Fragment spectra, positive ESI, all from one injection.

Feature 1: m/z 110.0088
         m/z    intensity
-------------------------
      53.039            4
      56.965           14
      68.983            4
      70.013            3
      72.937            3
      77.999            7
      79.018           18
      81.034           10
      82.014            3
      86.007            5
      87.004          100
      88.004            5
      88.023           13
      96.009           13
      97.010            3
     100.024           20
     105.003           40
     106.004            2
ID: Reads as magnesium adduct ion (MgC3H4NO2+). It comes off at 1.1 min.

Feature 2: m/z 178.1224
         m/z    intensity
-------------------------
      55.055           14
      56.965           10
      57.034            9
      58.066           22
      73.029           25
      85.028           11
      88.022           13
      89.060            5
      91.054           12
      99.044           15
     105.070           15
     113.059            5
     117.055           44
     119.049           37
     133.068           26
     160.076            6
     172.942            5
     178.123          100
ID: Ion formula probably C11H16NO+. A better scan would help confirm this. It comes off at 1.1 min.

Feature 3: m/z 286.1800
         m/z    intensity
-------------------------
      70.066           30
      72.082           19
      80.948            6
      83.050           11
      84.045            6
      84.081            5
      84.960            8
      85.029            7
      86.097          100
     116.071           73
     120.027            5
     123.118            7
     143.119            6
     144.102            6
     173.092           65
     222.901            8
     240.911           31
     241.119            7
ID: Ion formula probably C18H24NO2+. It comes off at 1.1 min.
Peak assignments: 70.066 C4H8N+; 72.082 C4H10N+; 83.050 C5H7O+; 84.045 C4H6NO+; 84.081 C5H10N+; 85.029 C4H5O2+; 86.097 C5H12N+; 116.071 C5H10NO2+ (C13H14 lost); 123.118 C9H15+ (C9H9NO2 lost); 144.102 C7H14NO2+ (C11H10 lost)

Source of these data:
Source given for the study: environmental samples
MS platform: Q Exactive
Preparation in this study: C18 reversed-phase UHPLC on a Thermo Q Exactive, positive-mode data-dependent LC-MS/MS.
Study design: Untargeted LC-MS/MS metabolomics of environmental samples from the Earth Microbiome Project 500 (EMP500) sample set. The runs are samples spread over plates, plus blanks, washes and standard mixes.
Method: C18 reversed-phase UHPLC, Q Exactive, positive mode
Title: EMP 500 Metabolomics
Tags: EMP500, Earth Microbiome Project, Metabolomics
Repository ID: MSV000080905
